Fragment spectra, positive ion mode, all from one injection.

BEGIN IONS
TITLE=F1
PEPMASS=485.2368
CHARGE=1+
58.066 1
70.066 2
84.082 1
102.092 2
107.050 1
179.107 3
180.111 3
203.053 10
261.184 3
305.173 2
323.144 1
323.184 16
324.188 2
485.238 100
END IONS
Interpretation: Neutral losses: C6H10O5 to 323.184, C6H12O6 to 305.173. By mass alone: 102.092 C5H12NO+, 70.066 C4H8N+. Retention 628 s.

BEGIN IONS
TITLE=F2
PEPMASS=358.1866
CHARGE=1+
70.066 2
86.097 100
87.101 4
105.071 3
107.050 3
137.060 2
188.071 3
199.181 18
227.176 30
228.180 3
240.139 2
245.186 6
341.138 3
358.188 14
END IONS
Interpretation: By mass alone: 86.097 C5H12N+. Often a marker: 86.097 (leucine or isoleucine immonium); isomers are possible. Formula candidates: C17H28NO7+ 0.88. The first would be C17H27NO7 as [M+H]+. Retention 629 s.

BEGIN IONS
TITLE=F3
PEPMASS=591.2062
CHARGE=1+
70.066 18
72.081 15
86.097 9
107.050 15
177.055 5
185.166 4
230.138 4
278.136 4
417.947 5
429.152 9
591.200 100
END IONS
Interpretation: By mass alone: 107.050 C7H7O+, 72.081 C4H10N+, 70.066 C4H8N+. Often a marker: 70.066 (proline immonium); isomers are possible. Retention 630 s.

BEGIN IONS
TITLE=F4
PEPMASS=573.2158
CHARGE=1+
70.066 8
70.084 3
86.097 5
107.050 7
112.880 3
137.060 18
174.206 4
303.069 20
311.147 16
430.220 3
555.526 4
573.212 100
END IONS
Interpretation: By mass alone: 107.050 C7H7O+, 86.097 C5H12N+, 70.066 C4H8N+. Often a marker: 86.097 (leucine or isoleucine immonium), 70.066 (proline immonium); isomers are possible. Retention 630 s.

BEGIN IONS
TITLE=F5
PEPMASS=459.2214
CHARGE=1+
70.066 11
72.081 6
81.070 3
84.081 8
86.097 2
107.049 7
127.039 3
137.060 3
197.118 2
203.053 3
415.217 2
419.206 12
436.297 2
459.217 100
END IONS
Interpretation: By mass alone: 107.049 C7H7O+, 86.097 C5H12N+, 84.081 C5H10N+, 81.070 C6H9+, 72.081 C4H10N+, 70.066 C4H8N+. Often a marker: 86.097 (leucine or isoleucine immonium), 84.081 (lysine or pipecolate immonium), 70.066 (proline immonium); isomers are possible. Retention 631 s.

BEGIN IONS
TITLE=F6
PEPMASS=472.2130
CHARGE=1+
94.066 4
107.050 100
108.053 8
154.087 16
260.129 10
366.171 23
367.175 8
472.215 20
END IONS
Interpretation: By mass alone: 154.087 C8H12NO2+, 107.050 C7H7O+. Retention 631 s.

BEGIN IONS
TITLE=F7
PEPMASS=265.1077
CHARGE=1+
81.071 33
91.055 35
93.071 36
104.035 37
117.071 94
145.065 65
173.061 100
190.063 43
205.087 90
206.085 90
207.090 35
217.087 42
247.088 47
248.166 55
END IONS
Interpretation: Neutral losses: C2H4O2 to 205.087. By mass alone: 145.065 C10H9O+, 117.071 C9H9+, 104.035 C3H6NO3+, 93.071 C7H9+, 91.055 C7H7+, 81.071 C6H9+. Often a marker: 91.055 (benzyl or tropylium); isomers are possible. Retention 632 s.

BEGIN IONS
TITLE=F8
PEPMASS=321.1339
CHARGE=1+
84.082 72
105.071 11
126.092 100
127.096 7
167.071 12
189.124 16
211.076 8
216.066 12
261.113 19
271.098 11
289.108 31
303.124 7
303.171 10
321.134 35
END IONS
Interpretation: Neutral losses: CH4O to 289.108, C2H4O2 to 261.113. By mass alone: 126.092 C7H12NO+, 105.071 C8H9+, 84.082 C5H10N+. Often a marker: 84.082 (lysine or pipecolate immonium); isomers are possible. Retention 632 s.

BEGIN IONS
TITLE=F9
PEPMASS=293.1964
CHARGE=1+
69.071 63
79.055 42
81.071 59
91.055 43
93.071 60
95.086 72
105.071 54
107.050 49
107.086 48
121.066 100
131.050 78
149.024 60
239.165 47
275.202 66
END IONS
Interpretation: C14H29O6+; most likely C14H28O6 as [M+H]+. No structure assigned. (p = 0.78). Retention 633 s.
Annotated peaks: 69.071 = C5H9+; 79.055 = C6H7+; 81.071 = C6H9+; 91.055 = C7H7+; 93.071 = C7H9+; 95.086 = C7H11+; 105.071 = C8H9+; 107.050 = C7H7O+; 107.086 = C8H11+; 121.066 = C8H9O+; 131.050 = C9H7O+; 239.165 = C14H23O3+ loss of 3 H2O

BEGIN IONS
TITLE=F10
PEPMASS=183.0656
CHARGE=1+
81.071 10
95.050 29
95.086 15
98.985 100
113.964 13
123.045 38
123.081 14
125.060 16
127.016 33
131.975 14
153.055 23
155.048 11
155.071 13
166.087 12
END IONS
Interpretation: C9H11O4+; most likely C9H10O4 as [M+H]+. No structure assigned. Some main peaks are unassigned, so the spectrum may be mixed. Retention 633 s.

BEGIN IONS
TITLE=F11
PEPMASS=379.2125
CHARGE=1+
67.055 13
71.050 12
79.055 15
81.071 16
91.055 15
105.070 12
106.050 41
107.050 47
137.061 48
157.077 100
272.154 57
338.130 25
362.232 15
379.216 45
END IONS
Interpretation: By mass alone: 157.077 C10H9N2+, 137.061 C8H9O2+, 107.050 C7H7O+, 106.050 C3H8NO3+, 105.070 C8H9+, 91.055 C7H7+, 81.071 C6H9+, 79.055 C6H7+, 71.050 C4H7O+. Retention 633 s.

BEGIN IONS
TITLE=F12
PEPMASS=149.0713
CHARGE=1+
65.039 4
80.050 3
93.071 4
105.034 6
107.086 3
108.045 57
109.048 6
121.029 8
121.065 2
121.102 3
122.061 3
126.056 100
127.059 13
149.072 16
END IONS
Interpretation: Ion formula probably C8H9N2O+. Some main peaks are unassigned, so the spectrum may be mixed. Retention 634 s.

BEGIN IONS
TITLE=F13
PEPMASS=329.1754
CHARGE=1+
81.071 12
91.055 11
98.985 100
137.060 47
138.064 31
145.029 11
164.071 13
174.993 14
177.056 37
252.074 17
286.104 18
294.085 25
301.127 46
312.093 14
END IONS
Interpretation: Ion formula probably C20H25O4+. Retention 634 s.

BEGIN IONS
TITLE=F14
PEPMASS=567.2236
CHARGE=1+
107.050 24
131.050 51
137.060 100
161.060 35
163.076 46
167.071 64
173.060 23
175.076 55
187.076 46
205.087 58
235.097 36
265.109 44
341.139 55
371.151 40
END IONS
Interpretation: By mass alone: 107.050 C7H7O+. Retention 634 s.

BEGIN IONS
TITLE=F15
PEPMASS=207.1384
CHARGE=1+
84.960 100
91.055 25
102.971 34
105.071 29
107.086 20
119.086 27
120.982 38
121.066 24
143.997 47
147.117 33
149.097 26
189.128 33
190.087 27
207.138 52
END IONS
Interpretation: Ion formula C13H19O2+; adduct and structure open. (p = 0.95). Retention 635 s.
Annotated peaks: 91.055 = C7H7+; 105.071 = C8H9+; 107.086 = C8H11+; 119.086 = C9H11+ loss of C4H8O2; 121.066 = C8H9O+ loss of C5H10O; 147.117 = C11H15+ loss of C2H4O2; 149.097 = C10H13O+ loss of C3H6O; 189.128 = C13H17O+ loss of H2O; 207.138 = precursor

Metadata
Species: Cyrtopodium glutiniferum
Mass spectrometer: Q Exactive Plus
Preparation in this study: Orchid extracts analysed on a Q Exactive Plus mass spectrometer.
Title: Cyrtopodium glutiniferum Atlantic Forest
